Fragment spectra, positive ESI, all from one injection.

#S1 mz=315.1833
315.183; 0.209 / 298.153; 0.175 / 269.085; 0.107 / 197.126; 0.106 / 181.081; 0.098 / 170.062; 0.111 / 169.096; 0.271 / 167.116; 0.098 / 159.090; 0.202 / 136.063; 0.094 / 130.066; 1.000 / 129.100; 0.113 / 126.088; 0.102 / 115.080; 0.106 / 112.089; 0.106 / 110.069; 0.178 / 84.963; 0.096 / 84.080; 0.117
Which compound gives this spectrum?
Tentative composition C17H23N4O2+. A better scan would help confirm this. tR 101 s.

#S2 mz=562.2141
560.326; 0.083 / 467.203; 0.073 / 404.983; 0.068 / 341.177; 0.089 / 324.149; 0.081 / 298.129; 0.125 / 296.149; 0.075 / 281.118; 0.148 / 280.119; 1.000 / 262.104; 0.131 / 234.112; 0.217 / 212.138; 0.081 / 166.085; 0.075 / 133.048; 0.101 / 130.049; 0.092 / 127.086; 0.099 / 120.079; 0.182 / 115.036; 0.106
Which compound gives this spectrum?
Tentative composition C24H36NO14+. A better scan would help confirm this. tR 75 s.
Peaks:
  130.049: C5H8NO3+
  234.112: C13H16NO3+
  280.119: C14H18NO5+
  281.118: C18H17O3+
  296.149: C15H22NO5+
  298.129: C14H20NO6+

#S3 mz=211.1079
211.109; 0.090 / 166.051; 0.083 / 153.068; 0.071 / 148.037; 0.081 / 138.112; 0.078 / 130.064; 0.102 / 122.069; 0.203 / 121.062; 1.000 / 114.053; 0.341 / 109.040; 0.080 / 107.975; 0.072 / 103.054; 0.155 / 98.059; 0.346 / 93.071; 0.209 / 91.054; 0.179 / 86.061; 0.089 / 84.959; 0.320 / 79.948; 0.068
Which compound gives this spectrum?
Likely formula C10H14N2O3 ([M+H]+, ion C10H15N2O3+). tR 67 s.

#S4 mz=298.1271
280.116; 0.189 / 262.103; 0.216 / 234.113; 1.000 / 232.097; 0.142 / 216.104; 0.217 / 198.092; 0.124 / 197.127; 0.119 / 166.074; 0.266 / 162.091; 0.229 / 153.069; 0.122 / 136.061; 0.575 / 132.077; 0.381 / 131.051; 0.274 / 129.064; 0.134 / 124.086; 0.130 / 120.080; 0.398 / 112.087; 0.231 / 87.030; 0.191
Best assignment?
Tentative composition C14H20NO6+. A better scan would help confirm this. tR 72 s.

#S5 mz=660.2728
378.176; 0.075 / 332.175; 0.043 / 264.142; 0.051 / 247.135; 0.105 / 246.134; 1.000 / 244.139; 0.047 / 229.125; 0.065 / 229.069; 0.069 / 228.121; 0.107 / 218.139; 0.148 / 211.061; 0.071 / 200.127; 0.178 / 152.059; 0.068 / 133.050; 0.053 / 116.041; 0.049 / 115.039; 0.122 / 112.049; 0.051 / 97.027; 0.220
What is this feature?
By mass alone: 115.039 C5H7O3+. Tentative formulas, best first: C34H41F3N3O5S+ (100% of fragment height). tR 57 s.

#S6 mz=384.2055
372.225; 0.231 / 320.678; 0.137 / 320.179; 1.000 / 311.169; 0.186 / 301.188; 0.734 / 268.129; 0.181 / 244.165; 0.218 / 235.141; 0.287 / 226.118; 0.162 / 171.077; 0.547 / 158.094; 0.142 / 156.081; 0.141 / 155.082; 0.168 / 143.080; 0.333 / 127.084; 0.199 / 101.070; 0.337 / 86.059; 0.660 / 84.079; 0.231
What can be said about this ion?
By mass alone: 156.081 C11H10N+, 86.059 C4H8NO+. tR 58 s.

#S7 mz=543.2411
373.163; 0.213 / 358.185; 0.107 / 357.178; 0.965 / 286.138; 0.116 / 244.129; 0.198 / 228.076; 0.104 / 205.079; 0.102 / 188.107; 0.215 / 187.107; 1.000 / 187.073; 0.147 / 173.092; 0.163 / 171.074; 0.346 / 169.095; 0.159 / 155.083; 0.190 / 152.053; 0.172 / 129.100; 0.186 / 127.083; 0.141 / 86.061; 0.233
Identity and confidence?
Likely formula C22H34N6O10 ([M+H]+, ion C22H35N6O10+). A better scan would help confirm this. tR 58 s.
Peaks:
  86.061: C4H8NO+
  171.074: C5H9N5O2+•
  173.092: C7H13N2O3+
  187.073: C8H7N6+
  187.107: C8H15N2O3+
  188.107: C12H14NO+
  228.076: C12H10N3O2+
  244.129: C10H18N3O4+

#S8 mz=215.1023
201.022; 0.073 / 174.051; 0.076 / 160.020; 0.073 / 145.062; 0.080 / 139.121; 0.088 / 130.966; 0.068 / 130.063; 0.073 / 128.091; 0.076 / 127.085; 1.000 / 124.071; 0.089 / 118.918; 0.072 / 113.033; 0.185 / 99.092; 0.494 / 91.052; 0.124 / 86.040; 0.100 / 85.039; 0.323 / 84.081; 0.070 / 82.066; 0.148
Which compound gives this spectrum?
Ion formula C9H15N2O4+; adduct and structure open. A better scan would help confirm this. tR 78 s.

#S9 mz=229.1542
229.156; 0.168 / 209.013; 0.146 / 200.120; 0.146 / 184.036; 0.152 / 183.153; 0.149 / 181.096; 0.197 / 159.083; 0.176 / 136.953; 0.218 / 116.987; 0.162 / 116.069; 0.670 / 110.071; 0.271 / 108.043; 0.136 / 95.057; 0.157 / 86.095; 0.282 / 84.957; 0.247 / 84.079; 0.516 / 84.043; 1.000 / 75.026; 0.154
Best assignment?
Ion formula C11H21N2O3+; adduct and structure open. A better scan would help confirm this. Much of the strong signal is not assigned to this ion. tR 79 s.

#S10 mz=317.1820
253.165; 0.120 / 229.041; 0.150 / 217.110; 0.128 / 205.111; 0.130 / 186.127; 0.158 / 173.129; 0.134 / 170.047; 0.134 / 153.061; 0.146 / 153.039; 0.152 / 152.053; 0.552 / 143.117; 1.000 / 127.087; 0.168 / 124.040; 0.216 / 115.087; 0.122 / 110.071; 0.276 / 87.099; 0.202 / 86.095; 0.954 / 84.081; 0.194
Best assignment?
Ion formula C13H25N4O5+; adduct and structure open. A better scan would help confirm this. tR 70 s.

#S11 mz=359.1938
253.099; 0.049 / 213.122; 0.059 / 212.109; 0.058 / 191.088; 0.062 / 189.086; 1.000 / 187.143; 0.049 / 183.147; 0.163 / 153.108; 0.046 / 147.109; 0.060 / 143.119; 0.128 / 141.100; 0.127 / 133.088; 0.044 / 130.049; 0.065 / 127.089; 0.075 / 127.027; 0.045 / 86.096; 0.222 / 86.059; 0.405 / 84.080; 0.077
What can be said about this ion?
Likely formula C15H26N4O6 ([M+H]+, ion C15H27N4O6+). Likely class: Carboxylic acids and derivatives. A better scan would help confirm this. tR 73 s.
Chance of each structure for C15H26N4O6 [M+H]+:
  0.09 CC(C)CC(NC(=O)CN)C(=O)N1CC(O)CC1C(=O)NCC(=O)O (in silico)
  0.04 CCC(C)C(NC(=O)CN)C(=O)N1CC(O)CC1C(=O)NCC(=O)O (in silico)
  0.87 none of these
Peaks:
  84.080: C5H10N+
  86.059: C4H8NO+
  86.096: C5H12N+
  143.119: C7H15N2O+
  189.086: C7H13N2O4+
  213.122: C10H17N2O3+

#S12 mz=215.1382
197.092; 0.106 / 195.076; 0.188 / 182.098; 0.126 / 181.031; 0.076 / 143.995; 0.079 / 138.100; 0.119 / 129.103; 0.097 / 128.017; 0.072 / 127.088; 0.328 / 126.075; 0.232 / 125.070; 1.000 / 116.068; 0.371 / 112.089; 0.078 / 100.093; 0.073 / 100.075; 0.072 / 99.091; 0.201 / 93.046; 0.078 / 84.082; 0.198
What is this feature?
Ion formula C10H19N2O3+; adduct and structure open. A better scan would help confirm this. tR 58 s.

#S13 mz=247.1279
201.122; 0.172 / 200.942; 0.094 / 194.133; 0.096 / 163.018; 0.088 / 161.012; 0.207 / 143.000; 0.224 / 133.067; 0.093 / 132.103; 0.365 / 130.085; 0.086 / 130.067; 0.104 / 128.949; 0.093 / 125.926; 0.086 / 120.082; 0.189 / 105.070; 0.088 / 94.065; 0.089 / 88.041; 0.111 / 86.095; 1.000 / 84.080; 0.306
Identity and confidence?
Ion formula C10H19N2O5+; adduct and structure open. A better scan would help confirm this. tR 92 s.

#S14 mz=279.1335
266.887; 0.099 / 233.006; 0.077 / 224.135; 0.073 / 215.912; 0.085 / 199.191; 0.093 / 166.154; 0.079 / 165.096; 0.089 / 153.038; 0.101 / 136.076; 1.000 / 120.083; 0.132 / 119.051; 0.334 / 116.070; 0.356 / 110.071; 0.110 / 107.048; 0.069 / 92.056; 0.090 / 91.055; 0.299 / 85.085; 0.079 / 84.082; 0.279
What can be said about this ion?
Likely formula C14H18N2O4 ([M+H]+, ion C14H19N2O4+). Likely class: Carboxylic acids and derivatives. tR 98 s.
Peaks:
  91.055: C7H7+
  116.070: C5H10NO2+
  136.076: C8H10NO+

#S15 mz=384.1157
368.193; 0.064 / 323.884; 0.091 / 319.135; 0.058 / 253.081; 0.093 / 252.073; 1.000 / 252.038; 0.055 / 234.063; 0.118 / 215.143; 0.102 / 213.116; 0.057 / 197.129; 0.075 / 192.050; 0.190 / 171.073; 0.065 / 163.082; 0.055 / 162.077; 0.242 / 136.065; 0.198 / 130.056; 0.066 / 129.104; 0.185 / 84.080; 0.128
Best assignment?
[M+H]+ of C14H17N5O8; best candidate, uncertain: S-N6-succinyladenosine, O=C(O)CC(Nc1ncnc2c1ncn2C1OC(CO)C(O)C1O)C(=O)O. Likely class: Purine nucleosides. tR 104 s.
Chance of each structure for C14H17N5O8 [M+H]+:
  0.51 S-N6-succinyladenosine, O=C(O)CC(Nc1ncnc2c1ncn2C1OC(CO)C(O)C1O)C(=O)O
  0.49 none of these
Peaks:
  192.050: C6H10NO6+
  252.073: C9H10N5O4+

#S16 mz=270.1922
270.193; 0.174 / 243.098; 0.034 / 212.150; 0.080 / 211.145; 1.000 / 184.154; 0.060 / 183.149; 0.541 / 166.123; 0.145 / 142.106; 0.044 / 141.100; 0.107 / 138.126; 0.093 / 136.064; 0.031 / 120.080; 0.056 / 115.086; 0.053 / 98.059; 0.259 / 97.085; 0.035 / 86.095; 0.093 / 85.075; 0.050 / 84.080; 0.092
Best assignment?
[M+H]+ of C12H23N5O2; a weak lead is cyclo(L-Leu-Arg), CC(C)CC1NC(=O)C(CCCNC(=N)N)NC1=O or something close to it. Likely class: Carboxylic acids and derivatives. tR 99 s.
Chance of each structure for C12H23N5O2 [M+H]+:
  0.59 cyclo(L-Leu-Arg), CC(C)CC1NC(=O)C(CCCNC(=N)N)NC1=O
  0.05 CCC(C)C1NC(=O)C(CCCNC(=N)N)NC1=O (in silico)
  0.36 none of these
Peaks:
  84.080: C5H10N+
  85.075: C4H9N2+
  98.059: C5H8NO+
  115.086: C5H11N2O+
  166.123: C10H16NO+
  183.149: C10H19N2O+ loss of C2H5N3O
  211.145: C11H19N2O2+ loss of CH5N3
  270.193: C12H24N5O2+ (precursor)

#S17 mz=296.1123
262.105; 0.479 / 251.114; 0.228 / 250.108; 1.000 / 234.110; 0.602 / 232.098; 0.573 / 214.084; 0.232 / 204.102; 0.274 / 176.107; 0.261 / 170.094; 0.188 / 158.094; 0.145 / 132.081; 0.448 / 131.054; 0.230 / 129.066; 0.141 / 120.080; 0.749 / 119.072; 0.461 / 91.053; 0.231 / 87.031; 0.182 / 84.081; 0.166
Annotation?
Likely formula C14H17NO6 ([M+H]+, ion C14H18NO6+). tR 76 s.
Chance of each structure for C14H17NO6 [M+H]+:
  0.19 2-[[(1R)-1-carboxy-2-phenylethyl]amino]pentanedioic acid, O=C(O)CCC(NC(Cc1ccccc1)C(=O)O)C(=O)O
  0.81 none of these
Peaks:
  84.081: C5H10N+
  119.072: C8H9N+•
  132.081: C9H10N+
  176.107: C11H14NO+
  204.102: C12H14NO2+ loss of C2H4O4
  214.084: C10H14O5+•
  232.098: C13H14NO3+ loss of CH2O2 + H2O
  250.108: C13H16NO4+ loss of CH2O2

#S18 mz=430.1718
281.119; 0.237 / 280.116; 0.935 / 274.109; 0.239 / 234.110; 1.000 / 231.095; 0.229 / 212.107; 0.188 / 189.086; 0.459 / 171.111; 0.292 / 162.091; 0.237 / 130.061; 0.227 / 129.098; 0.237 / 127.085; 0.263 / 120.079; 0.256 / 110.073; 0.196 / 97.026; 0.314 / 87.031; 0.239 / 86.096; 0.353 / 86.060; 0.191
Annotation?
Ion formula C19H28NO10+; adduct and structure open. A better scan would help confirm this. tR 73 s.

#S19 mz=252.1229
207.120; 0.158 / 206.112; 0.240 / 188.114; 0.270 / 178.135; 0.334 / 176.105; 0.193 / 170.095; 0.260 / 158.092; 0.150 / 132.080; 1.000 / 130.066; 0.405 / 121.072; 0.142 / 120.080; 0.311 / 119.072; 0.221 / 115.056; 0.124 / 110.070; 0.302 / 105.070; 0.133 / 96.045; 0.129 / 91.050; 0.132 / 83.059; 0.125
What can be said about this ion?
Likely formula C13H17NO4 ([M+H]+, ion C13H18NO4+). tR 78 s.

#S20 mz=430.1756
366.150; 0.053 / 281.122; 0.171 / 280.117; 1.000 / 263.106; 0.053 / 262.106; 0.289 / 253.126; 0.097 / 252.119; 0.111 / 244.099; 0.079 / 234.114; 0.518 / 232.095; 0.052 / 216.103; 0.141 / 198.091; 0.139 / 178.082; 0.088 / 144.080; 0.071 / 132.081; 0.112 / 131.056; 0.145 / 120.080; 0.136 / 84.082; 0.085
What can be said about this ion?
By mass alone: 132.081 C9H10N+, 120.080 C8H10N+. tR 89 s.

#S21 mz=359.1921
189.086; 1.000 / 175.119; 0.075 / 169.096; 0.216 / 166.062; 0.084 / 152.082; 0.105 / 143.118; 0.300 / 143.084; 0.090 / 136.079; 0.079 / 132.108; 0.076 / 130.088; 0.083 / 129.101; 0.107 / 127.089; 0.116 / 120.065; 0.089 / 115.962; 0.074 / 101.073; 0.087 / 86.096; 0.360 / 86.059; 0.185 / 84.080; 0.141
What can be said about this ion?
Likely formula C15H26N4O6 ([M+H]+, ion C15H27N4O6+). Likely class: Carboxylic acids and derivatives. A better scan would help confirm this. tR 71 s.
Chance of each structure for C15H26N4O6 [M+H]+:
  0.09 CC(C)CC(NC(=O)CN)C(=O)N1CC(O)CC1C(=O)NCC(=O)O (in silico)
  0.04 CCC(C)C(NC(=O)CN)C(=O)N1CC(O)CC1C(=O)NCC(=O)O (in silico)
  0.87 none of these
Peaks:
  86.096: C5H12N+
  143.118: C7H15N2O+
  152.082: C7H10N3O+
  166.062: C7H8N3O2+
  175.119: C6H15N4O2+
  189.086: C7H13N2O4+

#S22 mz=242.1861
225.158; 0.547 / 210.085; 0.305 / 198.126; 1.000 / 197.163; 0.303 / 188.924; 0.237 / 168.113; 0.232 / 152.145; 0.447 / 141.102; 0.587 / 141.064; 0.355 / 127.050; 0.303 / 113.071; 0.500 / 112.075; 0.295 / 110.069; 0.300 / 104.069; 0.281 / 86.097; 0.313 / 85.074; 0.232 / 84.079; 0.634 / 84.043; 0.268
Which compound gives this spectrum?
Tentative composition C12H24N3O2+. A better scan would help confirm this. Much of the strong signal is not assigned to this ion. tR 73 s.

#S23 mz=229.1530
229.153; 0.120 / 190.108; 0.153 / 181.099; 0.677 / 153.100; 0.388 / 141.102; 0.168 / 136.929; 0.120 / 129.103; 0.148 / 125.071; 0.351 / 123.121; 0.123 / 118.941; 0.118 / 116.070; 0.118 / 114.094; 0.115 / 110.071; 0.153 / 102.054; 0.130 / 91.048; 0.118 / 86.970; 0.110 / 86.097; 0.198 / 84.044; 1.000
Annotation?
By mass alone: 129.103 C6H13N2O+, 116.070 C5H10NO2+, 102.054 C4H8NO2+, 86.097 C5H12N+, 84.044 C4H6NO+. tR 84 s.

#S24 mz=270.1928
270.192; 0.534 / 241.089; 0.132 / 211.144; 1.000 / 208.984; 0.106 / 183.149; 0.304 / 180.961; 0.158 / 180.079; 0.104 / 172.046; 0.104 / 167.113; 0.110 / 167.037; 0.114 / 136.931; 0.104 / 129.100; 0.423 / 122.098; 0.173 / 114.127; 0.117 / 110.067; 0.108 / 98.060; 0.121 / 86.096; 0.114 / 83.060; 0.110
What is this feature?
Tentative composition C12H24N5O2+. A better scan would help confirm this. tR 97 s.
Chance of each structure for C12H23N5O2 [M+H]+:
  0.25 cyclo(L-Leu-Arg), CC(C)CC1NC(=O)C(CCCNC(=N)N)NC1=O
  0.04 CCC(C)C1NC(=O)C(CCCNC(=N)N)NC1=O (in silico)
  0.71 none of these
Peaks:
  83.060: C4H7N2+
  86.096: C5H12N+
  98.060: C5H8NO+
  114.127: C7H16N+
  183.149: C10H19N2O+ loss of C2H5N3O
  211.144: C11H19N2O2+ loss of CH5N3
  270.192: C12H24N5O2+ (precursor)

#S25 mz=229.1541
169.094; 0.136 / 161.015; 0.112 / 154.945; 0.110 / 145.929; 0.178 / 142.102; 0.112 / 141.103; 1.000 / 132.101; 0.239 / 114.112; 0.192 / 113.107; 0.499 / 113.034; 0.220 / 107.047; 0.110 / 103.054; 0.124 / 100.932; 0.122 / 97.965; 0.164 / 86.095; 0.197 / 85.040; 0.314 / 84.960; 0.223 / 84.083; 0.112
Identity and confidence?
Likely formula C11H20N2O3 ([M+H]+, ion C11H21N2O3+). tR 97 s.

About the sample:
Sample origin: Cutibacterium acnes
MS platform: maXis
Strain: Propionibacterium acnes HL110PA4
Extract: methanol
Medium: fecal culture medium with bile salts
Time: 72 h anaerobic incubation
Method: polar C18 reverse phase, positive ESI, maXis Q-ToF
Material: bacterial culture
Title: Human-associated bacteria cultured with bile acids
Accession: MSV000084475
